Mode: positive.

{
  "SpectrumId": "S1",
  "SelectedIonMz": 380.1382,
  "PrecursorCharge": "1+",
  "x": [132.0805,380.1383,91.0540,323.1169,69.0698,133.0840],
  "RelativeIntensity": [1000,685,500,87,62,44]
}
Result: [M+H]+ of C24H17N3O2, probably Benzomalvin B, CN1C(=O)c2ccccc2-n2c(nc3ccccc3c2=O)C1=Cc1ccccc1. (p = 0.73). It comes off at 574 s.
Candidates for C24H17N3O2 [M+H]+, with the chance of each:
73% Benzomalvin B, CN1C(=O)c2ccccc2-n2c(nc3ccccc3c2=O)C1=Cc1ccccc1
27% something else
Assigned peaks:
91.0540 C7H7+ benzyl/tropylium
132.0805 C9H10N+
323.1169 C22H15N2O+ loss of C2H3NO
380.1383 C24H18N3O2+ (precursor)

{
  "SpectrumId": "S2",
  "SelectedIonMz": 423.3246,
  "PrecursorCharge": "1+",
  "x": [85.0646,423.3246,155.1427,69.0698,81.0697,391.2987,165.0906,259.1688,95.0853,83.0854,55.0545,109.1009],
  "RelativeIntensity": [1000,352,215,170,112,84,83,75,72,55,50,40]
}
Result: Tentative composition C29H43O2+. (p = 0.72). It comes off at 576 s.
Assigned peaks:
55.0545 C4H7+
69.0698 C5H9+
81.0697 C6H9+
83.0854 C6H11+
85.0646 C5H9O+
95.0853 C7H11+
109.1009 C8H13+
155.1427 C10H19O+
165.0906 C10H13O2+
259.1688 C17H23O2+ loss of C12H20
391.2987 C28H39O+ loss of CH4O
423.3246 C29H43O2+ (precursor)

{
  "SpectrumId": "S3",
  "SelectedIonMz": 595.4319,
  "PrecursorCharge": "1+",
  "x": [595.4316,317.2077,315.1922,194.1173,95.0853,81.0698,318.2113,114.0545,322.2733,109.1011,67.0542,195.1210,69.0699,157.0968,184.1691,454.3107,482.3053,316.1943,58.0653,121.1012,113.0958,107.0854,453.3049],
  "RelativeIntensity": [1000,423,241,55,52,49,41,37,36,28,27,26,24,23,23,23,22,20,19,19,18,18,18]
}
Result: Tentative composition C36H60NaO5+. (p = 0.64). It comes off at 578 s.
Assigned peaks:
67.0542 C5H7+
69.0699 C5H9+
81.0698 C6H9+
95.0853 C7H11+
107.0854 C8H11+
109.1011 C8H13+
113.0958 C7H13O+
315.1922 C18H28NaO3+
317.2077 C18H30NaO3+
595.4316 C36H60NaO5+ (precursor)

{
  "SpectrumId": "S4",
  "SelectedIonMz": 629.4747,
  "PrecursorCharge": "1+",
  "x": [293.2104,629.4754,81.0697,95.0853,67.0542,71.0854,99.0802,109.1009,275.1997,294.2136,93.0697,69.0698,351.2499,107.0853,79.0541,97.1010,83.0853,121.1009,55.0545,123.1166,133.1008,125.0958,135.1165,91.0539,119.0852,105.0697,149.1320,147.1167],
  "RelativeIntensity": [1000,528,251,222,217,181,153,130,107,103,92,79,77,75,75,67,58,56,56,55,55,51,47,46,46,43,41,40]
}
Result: Tentative composition C39H65O6+. This scan alone may not settle the call. (p = 0.57). It comes off at 579 s.
Assigned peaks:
55.0545 C4H7+
67.0542 C5H7+
69.0698 C5H9+
71.0854 C5H11+
79.0541 C6H7+
81.0697 C6H9+
83.0853 C6H11+
91.0539 C7H7+
93.0697 C7H9+
95.0853 C7H11+
97.1010 C7H13+
99.0802 C6H11O+
105.0697 C8H9+
107.0853 C8H11+
109.1009 C8H13+
119.0852 C9H11+
123.1166 C9H15+
125.0958 C8H13O+
133.1008 C10H13+
135.1165 C10H15+
147.1167 C11H15+
149.1320 C11H17+
275.1997 C18H27O2+
293.2104 C18H29O3+
629.4754 C39H65O6+ (precursor)

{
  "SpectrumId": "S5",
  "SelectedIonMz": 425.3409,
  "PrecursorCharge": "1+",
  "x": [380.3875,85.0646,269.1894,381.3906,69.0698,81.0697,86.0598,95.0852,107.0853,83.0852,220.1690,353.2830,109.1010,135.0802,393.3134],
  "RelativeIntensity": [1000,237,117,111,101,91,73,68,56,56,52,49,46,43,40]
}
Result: The ion is C29H45O2+. Some main peaks are unassigned, so the spectrum may be mixed. It comes off at 579 s.

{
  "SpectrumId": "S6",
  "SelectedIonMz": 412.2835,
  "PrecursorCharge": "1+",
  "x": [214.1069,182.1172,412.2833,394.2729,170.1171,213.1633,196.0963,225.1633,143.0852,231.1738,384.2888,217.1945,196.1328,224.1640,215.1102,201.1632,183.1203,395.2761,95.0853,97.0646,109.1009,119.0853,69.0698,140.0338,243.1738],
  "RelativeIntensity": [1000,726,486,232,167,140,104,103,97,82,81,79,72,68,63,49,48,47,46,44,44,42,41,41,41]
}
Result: The ion is C26H38NO3+. (p = 0.99). It comes off at 580 s.
Assigned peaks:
69.0698 C5H9+
95.0853 C7H11+
97.0646 C6H9O+
109.1009 C8H13+
119.0853 C9H11+
140.0338 C6H6NO3+
143.0852 C11H11+
170.1171 C9H16NO2+
182.1172 C10H16NO2+
196.0963 C10H14NO3+
196.1328 C11H18NO2+
201.1632 C15H21+
213.1633 C16H21+ loss of C10H17NO3
217.1945 C16H25+ loss of C10H13NO3
224.1640 C13H22NO2+ loss of C13H16O
225.1633 C17H21+ loss of C9H17NO3
231.1738 C16H23O+ loss of C10H15NO2
243.1738 C17H23O+ loss of C9H15NO2
384.2888 C25H38NO2+ loss of CO
394.2729 C26H36NO2+ loss of H2O
412.2833 C26H38NO3+ (precursor)

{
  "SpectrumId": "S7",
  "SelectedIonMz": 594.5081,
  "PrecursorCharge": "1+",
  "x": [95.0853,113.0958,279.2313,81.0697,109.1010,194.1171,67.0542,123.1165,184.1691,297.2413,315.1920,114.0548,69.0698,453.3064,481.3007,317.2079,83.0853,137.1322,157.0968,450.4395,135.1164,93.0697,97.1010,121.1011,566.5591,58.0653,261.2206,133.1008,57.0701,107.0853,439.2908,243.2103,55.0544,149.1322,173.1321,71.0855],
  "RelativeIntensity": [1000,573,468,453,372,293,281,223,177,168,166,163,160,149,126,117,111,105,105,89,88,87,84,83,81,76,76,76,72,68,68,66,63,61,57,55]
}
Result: Tentative composition C36H68NO5+. (p = 0.52). It comes off at 580 s.
Assigned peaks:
55.0544 C4H7+
57.0701 C4H9+
67.0542 C5H7+
69.0698 C5H9+
71.0855 C5H11+
81.0697 C6H9+
83.0853 C6H11+
93.0697 C7H9+
95.0853 C7H11+
97.1010 C7H13+
107.0853 C8H11+
109.1010 C8H13+
113.0958 C7H13O+
123.1165 C9H15+
133.1008 C10H13+
135.1164 C10H15+
137.1322 C10H17+
149.1322 C11H17+
173.1321 C13H17+
184.1691 C11H22NO+
194.1171 C11H16NO2+
243.2103 C18H27+
261.2206 C18H29O+
279.2313 C18H31O2+
297.2413 C18H33O3+

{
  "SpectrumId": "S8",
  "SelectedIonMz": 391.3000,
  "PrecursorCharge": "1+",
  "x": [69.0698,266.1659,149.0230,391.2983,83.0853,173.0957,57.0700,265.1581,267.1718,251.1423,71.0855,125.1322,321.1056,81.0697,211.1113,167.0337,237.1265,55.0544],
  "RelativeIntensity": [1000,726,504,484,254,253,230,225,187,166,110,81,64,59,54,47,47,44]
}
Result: Fragments with one fitting formula: 125.1322 C9H17+, 83.0853 C6H11+, 81.0697 C6H9+, 71.0855 C5H11+, 69.0698 C5H9+, 57.0700 C4H9+. It comes off at 586 s.

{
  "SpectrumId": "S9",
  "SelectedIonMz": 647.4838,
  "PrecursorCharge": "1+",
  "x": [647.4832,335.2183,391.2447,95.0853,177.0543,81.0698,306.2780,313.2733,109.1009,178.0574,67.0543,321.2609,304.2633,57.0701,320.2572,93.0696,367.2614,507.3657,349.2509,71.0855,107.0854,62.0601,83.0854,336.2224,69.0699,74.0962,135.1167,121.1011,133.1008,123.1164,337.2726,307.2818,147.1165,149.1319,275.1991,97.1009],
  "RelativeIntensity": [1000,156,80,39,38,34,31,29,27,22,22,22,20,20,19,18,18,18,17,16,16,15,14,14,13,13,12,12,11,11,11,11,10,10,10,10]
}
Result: Ion C37H68NaO7+, likely [M+Na]+ of C37H68O7; structure open. (p = 0.72). It comes off at 589 s.
Assigned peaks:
57.0701 C4H9+
67.0543 C5H7+
69.0699 C5H9+
71.0855 C5H11+
81.0698 C6H9+
83.0854 C6H11+
93.0696 C7H9+
95.0853 C7H11+
97.1009 C7H13+
107.0854 C8H11+
109.1009 C8H13+
123.1164 C9H15+
133.1008 C10H13+
135.1167 C10H15+
147.1165 C11H15+
149.1319 C11H17+
177.0543 C10H9O3+
275.1991 C18H27O2+
313.2733 C19H37O3+
335.2183 C18H32NaO4+
337.2726 C21H37O3+
349.2509 C25H33O+
391.2447 C21H36NaO5+
647.4832 C37H68NaO7+ (precursor)

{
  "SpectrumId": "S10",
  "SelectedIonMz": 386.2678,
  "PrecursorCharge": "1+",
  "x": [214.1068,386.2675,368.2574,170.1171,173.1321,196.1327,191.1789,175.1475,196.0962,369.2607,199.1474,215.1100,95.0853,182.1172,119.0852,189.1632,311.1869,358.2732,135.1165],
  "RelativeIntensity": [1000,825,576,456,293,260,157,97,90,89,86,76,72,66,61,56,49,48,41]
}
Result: Ion C24H36NO3+, likely [M+H]+ of C24H35NO3; structure open. (p = 0.92). It comes off at 596 s.
Assigned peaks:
95.0853 C7H11+
119.0852 C9H11+
135.1165 C10H15+
170.1171 C9H16NO2+
173.1321 C13H17+
175.1475 C13H19+
182.1172 C10H16NO2+
189.1632 C14H21+ loss of C10H15NO3
191.1789 C14H23+ loss of C10H13NO3
196.0962 C10H14NO3+ loss of C14H22
196.1327 C11H18NO2+ loss of C13H18O
199.1474 C15H19+ loss of C9H17NO3
358.2732 C23H36NO2+ loss of CO
368.2574 C24H34NO2+ loss of H2O
386.2675 C24H36NO3+ (precursor)

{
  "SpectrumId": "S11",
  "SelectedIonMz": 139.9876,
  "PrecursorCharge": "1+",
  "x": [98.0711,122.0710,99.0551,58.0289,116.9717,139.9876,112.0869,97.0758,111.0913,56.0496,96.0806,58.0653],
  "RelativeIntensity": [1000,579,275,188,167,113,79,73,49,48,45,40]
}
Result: Not annotated. It comes off at 600 s.

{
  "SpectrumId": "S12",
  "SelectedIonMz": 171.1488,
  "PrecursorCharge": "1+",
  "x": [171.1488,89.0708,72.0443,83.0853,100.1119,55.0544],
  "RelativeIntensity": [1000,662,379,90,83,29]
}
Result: Ion C9H19N2O+, likely [M+H]+ of C9H18N2O; structure open. (p = 0.89). It comes off at 601 s.
Candidates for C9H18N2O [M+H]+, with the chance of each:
28% 3-Cyclohexyl-1,1-dimethylurea, CN(C)C(=O)NC1CCCCC1
72% something else
Assigned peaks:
55.0544 C4H7+ loss of C5H12N2O
72.0443 C3H6NO+ loss of C6H13N
83.0853 C6H11+ loss of C3H8N2O
89.0708 C3H9N2O+ loss of C6H10
100.1119 C6H14N+ loss of C3H5NO
171.1488 C9H19N2O+ (precursor)

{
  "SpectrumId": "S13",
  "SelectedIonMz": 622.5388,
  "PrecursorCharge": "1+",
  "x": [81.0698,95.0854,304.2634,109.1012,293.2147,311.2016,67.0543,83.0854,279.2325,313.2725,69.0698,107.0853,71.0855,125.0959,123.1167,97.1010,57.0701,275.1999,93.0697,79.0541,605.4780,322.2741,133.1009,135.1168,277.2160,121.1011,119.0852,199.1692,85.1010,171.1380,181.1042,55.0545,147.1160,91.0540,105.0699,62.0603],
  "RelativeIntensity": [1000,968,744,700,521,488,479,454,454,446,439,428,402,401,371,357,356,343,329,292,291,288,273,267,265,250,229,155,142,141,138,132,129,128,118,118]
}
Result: Tentative composition C38H72NO5+. (p = 0.76). It comes off at 601 s.
Assigned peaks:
55.0545 C4H7+
57.0701 C4H9+
67.0543 C5H7+
69.0698 C5H9+
71.0855 C5H11+
79.0541 C6H7+
81.0698 C6H9+
83.0854 C6H11+
85.1010 C6H13+
91.0540 C7H7+
93.0697 C7H9+
95.0854 C7H11+
97.1010 C7H13+
105.0699 C8H9+
107.0853 C8H11+
109.1012 C8H13+
119.0852 C9H11+
123.1167 C9H15+
125.0959 C8H13O+
133.1009 C10H13+
135.1168 C10H15+
147.1160 C11H15+
171.1380 C10H19O2+
199.1692 C12H23O2+
275.1999 C18H27O2+
277.2160 C18H29O2+
304.2634 C20H34NO+
313.2725 C19H37O3+
322.2741 C20H36NO2+

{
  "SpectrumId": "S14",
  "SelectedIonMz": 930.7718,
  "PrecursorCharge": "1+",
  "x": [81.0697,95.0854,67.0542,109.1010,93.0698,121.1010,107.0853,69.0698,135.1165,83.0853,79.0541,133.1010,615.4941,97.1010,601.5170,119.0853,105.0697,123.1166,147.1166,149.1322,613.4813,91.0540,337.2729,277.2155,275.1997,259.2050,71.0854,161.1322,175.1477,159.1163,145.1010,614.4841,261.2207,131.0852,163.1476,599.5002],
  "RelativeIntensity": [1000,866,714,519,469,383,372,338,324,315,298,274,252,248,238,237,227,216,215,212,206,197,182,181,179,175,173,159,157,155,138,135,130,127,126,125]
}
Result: Ion C57H104NO8+, likely [M+NH4]+ of C57H100O8; structure open. (p = 0.87). It comes off at 601 s.
Assigned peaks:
67.0542 C5H7+
69.0698 C5H9+
71.0854 C5H11+
79.0541 C6H7+
81.0697 C6H9+
83.0853 C6H11+
91.0540 C7H7+
93.0698 C7H9+
95.0854 C7H11+
97.1010 C7H13+
105.0697 C8H9+
107.0853 C8H11+
109.1010 C8H13+
119.0853 C9H11+
123.1166 C9H15+
131.0852 C10H11+
133.1010 C10H13+
135.1165 C10H15+
145.1010 C11H13+
147.1166 C11H15+
149.1322 C11H17+
159.1163 C12H15+
161.1322 C12H17+
163.1476 C12H19+
175.1477 C13H19+
259.2050 C18H27O+
261.2207 C18H29O+
275.1997 C18H27O2+
277.2155 C18H29O2+
337.2729 C21H37O3+
599.5002 C39H67O4+
601.5170 C39H69O4+
613.4813 C39H65O5+

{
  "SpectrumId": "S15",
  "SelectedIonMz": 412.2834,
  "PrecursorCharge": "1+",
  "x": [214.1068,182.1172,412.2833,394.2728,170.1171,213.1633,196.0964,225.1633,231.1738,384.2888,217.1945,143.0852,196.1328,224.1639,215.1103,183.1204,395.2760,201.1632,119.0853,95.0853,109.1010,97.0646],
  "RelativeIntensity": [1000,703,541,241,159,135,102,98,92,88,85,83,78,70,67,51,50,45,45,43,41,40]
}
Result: The ion is C26H38NO3+. (p = 0.99). It comes off at 602 s.
Assigned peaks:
95.0853 C7H11+
97.0646 C6H9O+
109.1010 C8H13+
119.0853 C9H11+
143.0852 C11H11+
170.1171 C9H16NO2+
182.1172 C10H16NO2+
196.0964 C10H14NO3+
196.1328 C11H18NO2+
201.1632 C15H21+
213.1633 C16H21+ loss of C10H17NO3
217.1945 C16H25+ loss of C10H13NO3
224.1639 C13H22NO2+ loss of C13H16O
225.1633 C17H21+ loss of C9H17NO3
231.1738 C16H23O+ loss of C10H15NO2
384.2888 C25H38NO2+ loss of CO
394.2728 C26H36NO2+ loss of H2O
412.2833 C26H38NO3+ (precursor)

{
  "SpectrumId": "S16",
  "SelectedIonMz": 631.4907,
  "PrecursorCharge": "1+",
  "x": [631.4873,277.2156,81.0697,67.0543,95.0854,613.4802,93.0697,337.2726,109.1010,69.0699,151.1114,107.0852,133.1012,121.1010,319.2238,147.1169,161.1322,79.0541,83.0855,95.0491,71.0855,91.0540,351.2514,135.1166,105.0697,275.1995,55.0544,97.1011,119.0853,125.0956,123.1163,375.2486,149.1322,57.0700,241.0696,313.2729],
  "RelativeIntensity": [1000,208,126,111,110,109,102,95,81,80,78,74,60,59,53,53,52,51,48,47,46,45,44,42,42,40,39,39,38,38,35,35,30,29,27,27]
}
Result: Mass differences fit H2O to 613.4802. Candidate ion formulas, none certain: C39H67O6+ 0.87. Top candidate: [M+H]+ of C39H66O6. Assuming C39H67O6+: fragment formulas: 613.4802 C39H65O5+, 351.2514 C21H35O4+, 337.2726 C21H37O3+, 313.2729 C19H37O3+, 277.2156 C18H29O2+, 275.1995 C18H27O2+, 241.0696 C11H13O6+, 161.1322 C12H17+, 151.1114 C10H15O+, 149.1322 C11H17+, 147.1169 C11H15+, 135.1166 C10H15+, 133.1012 C10H13+, 125.0956 C8H13O+, 123.1163 C9H15+, 119.0853 C9H11+, 109.1010 C8H13+, 107.0852 C8H11+, 105.0697 C8H9+, 97.1011 C7H13+, 95.0854 C7H11+, 95.0491 C6H7O+, 93.0697 C7H9+, 91.0540 C7H7+, 83.0855 C6H11+, 81.0697 C6H9+, 79.0541 C6H7+, 71.0855 C5H11+, 69.0699 C5H9+, 67.0543 C5H7+, 57.0700 C4H9+, 55.0544 C4H7+. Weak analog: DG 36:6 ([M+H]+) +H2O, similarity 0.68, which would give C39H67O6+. It comes off at 609 s.

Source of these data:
Species: Alternaria
Instrument: Q Exactive
Material: fungal culture extract
Extract: ethyl acetate
Time: 3 weeks
Method: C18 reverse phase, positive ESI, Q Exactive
Data set: Chemical and Genetic Fungal Diversity
Repository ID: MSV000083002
